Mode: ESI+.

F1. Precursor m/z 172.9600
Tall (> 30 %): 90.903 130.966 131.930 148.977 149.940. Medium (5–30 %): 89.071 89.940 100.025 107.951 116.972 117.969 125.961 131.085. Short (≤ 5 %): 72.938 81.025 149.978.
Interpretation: Reads as inorganic or metal-containing ion. (p = 0.80). RT = 456 s

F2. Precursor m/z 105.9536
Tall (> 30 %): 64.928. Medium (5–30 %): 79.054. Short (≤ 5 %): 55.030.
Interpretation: Reads as inorganic or metal-containing ion. A better scan would help confirm this. (p = 0.78). RT = 457 s

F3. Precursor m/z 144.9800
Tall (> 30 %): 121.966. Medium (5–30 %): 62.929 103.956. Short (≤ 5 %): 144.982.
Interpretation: Reads as inorganic or metal-containing ion. A better scan would help confirm this. (p = 0.78). RT = 459 s

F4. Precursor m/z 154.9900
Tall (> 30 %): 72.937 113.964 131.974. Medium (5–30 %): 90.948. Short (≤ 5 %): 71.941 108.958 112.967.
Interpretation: Reads as inorganic or metal-containing ion. (p = 0.80). RT = 460 s

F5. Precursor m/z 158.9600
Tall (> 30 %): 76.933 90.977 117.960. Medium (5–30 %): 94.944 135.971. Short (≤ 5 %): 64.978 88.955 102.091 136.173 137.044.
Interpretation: Reads as inorganic or metal-containing ion. (p = 0.80). RT = 463 s

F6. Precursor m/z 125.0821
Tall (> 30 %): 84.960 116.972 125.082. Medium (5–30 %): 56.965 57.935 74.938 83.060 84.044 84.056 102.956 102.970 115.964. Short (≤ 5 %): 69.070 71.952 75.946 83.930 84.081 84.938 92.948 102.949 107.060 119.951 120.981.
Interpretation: By mass alone: 84.056 C3H6N3+, 84.044 C4H6NO+, 83.060 C4H7N2+. RT = 463 s

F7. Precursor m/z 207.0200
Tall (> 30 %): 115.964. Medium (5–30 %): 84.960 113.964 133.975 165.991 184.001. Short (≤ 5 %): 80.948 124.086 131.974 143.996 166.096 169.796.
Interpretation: Reads as inorganic or metal-containing ion. (p = 0.80). RT = 464 s

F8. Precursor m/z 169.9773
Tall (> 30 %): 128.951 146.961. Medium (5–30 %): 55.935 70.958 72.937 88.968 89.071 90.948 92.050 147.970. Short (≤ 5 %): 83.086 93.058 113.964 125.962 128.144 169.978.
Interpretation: Reads as inorganic or metal-containing ion. (p = 0.80). RT = 464 s

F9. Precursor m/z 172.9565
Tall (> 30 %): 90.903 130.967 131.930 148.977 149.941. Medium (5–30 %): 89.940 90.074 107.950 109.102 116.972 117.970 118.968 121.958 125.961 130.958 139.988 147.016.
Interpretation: Reads as inorganic or metal-containing ion. (p = 0.80). RT = 466 s

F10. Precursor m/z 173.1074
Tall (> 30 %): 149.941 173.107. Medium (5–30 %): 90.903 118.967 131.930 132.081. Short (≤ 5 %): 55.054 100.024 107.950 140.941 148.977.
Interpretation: Reads as inorganic or metal-containing ion. (p = 0.80). RT = 468 s

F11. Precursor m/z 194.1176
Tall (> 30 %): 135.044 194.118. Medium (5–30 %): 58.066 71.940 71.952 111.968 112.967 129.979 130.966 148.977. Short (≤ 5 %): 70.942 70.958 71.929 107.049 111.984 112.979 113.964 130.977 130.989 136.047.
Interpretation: Precursor loses C3H9N to 135.044. Fragment formulas: 135.044 C8H7O2+, 58.066 C3H8N+. C11H16NO2+; most likely C11H16NO2 as [M]+. No structure assigned. (p = 0.75). RT = 468 s.
Candidates for C11H16NO2 [M]+, with the chance of each: 53% (4-carboxyphenyl)methyl-trimethylazanium, C[N+](C)(C)Cc1ccc(C(=O)O)cc1; 47% other

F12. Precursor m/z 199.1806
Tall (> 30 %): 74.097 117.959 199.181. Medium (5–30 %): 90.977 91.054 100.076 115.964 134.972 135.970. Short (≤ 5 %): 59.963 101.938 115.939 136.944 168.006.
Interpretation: C11H23N2O+; most likely C11H22N2O as [M+H]+. No structure assigned. A better scan would help confirm this. (p = 0.92). RT = 470 s.
Candidates for C11H22N2O [M+H]+, with the chance of each: 24% 3-cyclohexyl-1,1-diethylurea, CCN(CC)C(=O)NC1CCCCC1; 76% other

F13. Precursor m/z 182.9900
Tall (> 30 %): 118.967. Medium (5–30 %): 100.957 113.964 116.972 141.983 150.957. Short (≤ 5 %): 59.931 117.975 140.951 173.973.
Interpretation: Reads as inorganic or metal-containing ion. (p = 0.80). RT = 472 s

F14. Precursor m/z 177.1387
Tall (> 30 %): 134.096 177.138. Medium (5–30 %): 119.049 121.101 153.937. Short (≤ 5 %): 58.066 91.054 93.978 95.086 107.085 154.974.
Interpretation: C11H17N2+; most likely C11H16N2 as [M+H]+. No structure assigned. (p = 0.88). RT = 472 s.
Candidates for C11H16N2 [M+H]+, with the chance of each: 20% 1-(3-Methylphenyl)piperazine, Cc1cccc(N2CCNCC2)c1; 5% 1-(4-methylphenyl)piperazine, Cc1ccc(N2CCNCC2)cc1; 3% Ortho-Methylphenylpiperazine, Cc1ccccc1N1CCNCC1; 3% 1-methyl-3-phenylpiperazine, CN1CCNC(c2ccccc2)C1; 69% other

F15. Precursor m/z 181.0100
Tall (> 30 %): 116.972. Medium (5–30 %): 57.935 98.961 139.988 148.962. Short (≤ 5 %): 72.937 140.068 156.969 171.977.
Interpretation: Reads as inorganic or metal-containing ion. (p = 0.80). RT = 475 s

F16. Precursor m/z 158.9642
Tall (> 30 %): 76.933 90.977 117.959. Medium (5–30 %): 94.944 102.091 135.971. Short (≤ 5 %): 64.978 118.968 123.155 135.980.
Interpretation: Reads as inorganic or metal-containing ion. (p = 0.80). RT = 478 s

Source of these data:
Organism: Rattus norvegicus
Instrument: Q Exactive
Material: cecum
Method: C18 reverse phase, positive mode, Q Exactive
Extract: 50% MeOH
Setting: site MI
Data set: CMI - SEED - Cecum Metabolomics
Accession: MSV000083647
